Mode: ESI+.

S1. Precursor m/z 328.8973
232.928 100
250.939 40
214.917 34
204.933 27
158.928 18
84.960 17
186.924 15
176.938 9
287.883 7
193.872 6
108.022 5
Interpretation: Likely inorganic or metal-containing ion. RT 0.6 min.

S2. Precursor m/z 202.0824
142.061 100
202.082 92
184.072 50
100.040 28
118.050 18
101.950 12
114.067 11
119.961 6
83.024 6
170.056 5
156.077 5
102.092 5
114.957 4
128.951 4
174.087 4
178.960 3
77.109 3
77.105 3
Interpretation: Losses from the precursor: H2O to 184.072, C2H4O2 to 142.061. By mass alone: 170.056 C6H8N3O3+, 142.061 C5H8N3O2+, 118.050 C4H8NO3+, 114.067 C4H8N3O+, 100.040 C4H6NO2+, 83.024 C3H3N2O+. No formula scored well. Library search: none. RT 0.8 min.

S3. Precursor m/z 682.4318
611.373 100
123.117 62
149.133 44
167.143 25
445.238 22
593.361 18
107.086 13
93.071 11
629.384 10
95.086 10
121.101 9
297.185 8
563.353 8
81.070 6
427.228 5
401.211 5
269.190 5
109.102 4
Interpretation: Ion C40H60NO8+, likely [M+NH4]+ of C40H56O8; structure open. RT 7.9 min.
Assigned peaks: 629.384 C40H53O6+ | 611.373 C40H51O5+ | 563.353 C39H47O3+ | 297.185 C20H25O2+ | 269.190 C19H25O+ | 167.143 C11H19O+ | 149.133 C11H17+ | 123.117 C9H15+ | 121.101 C9H13+ | 109.102 C8H13+ | 107.086 C8H11+ | 95.086 C7H11+ | 93.071 C7H9+ | 81.070 C6H9+

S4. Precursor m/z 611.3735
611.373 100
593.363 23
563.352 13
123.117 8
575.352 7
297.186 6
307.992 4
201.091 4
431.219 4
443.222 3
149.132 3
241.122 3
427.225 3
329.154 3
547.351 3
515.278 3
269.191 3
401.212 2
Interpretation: Tentative composition C40H51O5+. RT 7.9 min.
Assigned peaks: 611.373 C40H51O5+ (precursor) | 593.363 C40H49O4+ | 575.352 C40H47O3+ | 563.352 C39H47O3+ | 443.222 C29H31O4+ | 401.212 C27H29O3+ | 329.154 C23H21O2+ | 297.186 C20H25O2+ | 269.191 C19H25O+ | 241.122 C16H17O2+ | 201.091 C13H13O2+ | 149.132 C11H17+ | 123.117 C9H15+

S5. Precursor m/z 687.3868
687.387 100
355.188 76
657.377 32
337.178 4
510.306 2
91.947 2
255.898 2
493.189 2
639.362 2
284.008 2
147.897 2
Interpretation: Tentative composition C40H56NaO8+. RT 7.9 min.
Assigned peaks: 687.387 C40H56NaO8+ (precursor) | 657.377 C39H54NaO7+ | 355.188 C20H28NaO4+ | 337.178 C20H26NaO3+

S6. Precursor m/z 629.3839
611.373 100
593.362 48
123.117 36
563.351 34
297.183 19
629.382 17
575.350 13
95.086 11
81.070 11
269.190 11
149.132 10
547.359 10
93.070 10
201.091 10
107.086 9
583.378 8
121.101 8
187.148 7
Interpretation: Ion C40H53O6+, likely [M+H]+ of C40H52O6; structure open. RT 7.9 min.
Assigned peaks: 629.382 C40H53O6+ (precursor) | 611.373 C40H51O5+ | 593.362 C40H49O4+ | 583.378 C39H51O4+ | 547.359 C39H47O2+ | 269.190 C19H25O+ | 201.091 C13H13O2+ | 187.148 C14H19+ | 149.132 C11H17+ | 123.117 C9H15+ | 121.101 C9H13+ | 107.086 C8H11+ | 95.086 C7H11+ | 93.070 C7H9+ | 81.070 C6H9+
Chance of each structure for C40H52O6 [M+H]+: CC(C)C1=CC23Oc4c(c(C(C)C)cc5c4C46CCCC(C)(C)C4CC5OC6)OC2(C(=O)C1=O)C12CCCC(C)(C)C1CC3OC2 (in silico): 6% | CC(C)c1cc2c(c3c1OC1(C(C)C)C(=O)C(=O)C4=C(C5CC6C(C)(C)CCCC6(C4)O5)C1O3)CC13CCCC(C)(C)C1CC2O3: 6% | CC(C)C1=CC2=C(O)C(=O)C3C(C)(C)CCCC3(C)C2=C(C2=C3C(C=C(C(C)C)C2=O)C(O)C(=O)C2C(C)(C)CCCC32C)C1=O: 3% | something else: 85%

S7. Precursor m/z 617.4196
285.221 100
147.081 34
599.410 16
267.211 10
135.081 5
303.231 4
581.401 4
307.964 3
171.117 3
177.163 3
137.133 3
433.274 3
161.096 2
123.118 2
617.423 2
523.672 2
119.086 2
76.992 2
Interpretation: Tentative composition C40H57O5+. RT 8.0 min.
Assigned peaks: 617.423 C40H57O5+ (precursor) | 599.410 C40H55O4+ | 285.221 C20H29O+ | 267.211 C20H27+ | 147.081 C10H11O+ | 135.081 C9H11O+

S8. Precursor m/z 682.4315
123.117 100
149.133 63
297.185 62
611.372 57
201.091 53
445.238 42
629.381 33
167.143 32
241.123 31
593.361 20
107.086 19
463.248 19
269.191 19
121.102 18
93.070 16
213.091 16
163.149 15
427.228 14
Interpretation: Tentative composition C40H60NO8+. RT 8.3 min.
Assigned peaks: 611.372 C40H51O5+ | 463.248 C29H35O5+ | 297.185 C20H25O2+ | 269.191 C19H25O+ | 241.123 C16H17O2+ | 213.091 C14H13O2+ | 201.091 C13H13O2+ | 167.143 C11H19O+ | 163.149 C12H19+ | 149.133 C11H17+ | 123.117 C9H15+ | 121.102 C9H13+ | 107.086 C8H11+ | 93.070 C7H9+

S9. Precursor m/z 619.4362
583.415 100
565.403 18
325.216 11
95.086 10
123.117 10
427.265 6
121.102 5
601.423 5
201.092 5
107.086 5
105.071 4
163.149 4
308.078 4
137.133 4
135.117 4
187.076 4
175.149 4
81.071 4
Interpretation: Ion C40H59O5+, likely [M+H]+ of C40H58O5; structure open. RT 9.6 min.
Assigned peaks: 583.415 C40H55O3+ | 565.403 C40H53O2+ | 325.216 C22H29O2+ | 201.092 C13H13O2+ | 163.149 C12H19+ | 123.117 C9H15+ | 121.102 C9H13+ | 107.086 C8H11+ | 105.071 C8H9+ | 95.086 C7H11+

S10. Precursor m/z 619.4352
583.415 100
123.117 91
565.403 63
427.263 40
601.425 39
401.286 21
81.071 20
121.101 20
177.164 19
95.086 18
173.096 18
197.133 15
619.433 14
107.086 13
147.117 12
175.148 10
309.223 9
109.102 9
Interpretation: Tentative composition C40H59O5+. RT 10.9 min.
Assigned peaks: 619.433 C40H59O5+ (precursor) | 601.425 C40H57O4+ | 583.415 C40H55O3+ | 565.403 C40H53O2+ | 401.286 C29H37O+ | 309.223 C22H29O+ | 197.133 C15H17+ | 177.164 C13H21+ | 175.148 C13H19+ | 173.096 C12H13O+ | 147.117 C11H15+ | 123.117 C9H15+ | 121.101 C9H13+ | 109.102 C8H13+ | 107.086 C8H11+ | 95.086 C7H11+ | 81.071 C6H9+

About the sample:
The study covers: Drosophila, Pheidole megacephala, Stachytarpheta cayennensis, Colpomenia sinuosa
Instrument: Q Exactive
Extract: methanol-water (7:3)
Latitude and longitude as deposited: 21.63 N, 158.05 W
Method: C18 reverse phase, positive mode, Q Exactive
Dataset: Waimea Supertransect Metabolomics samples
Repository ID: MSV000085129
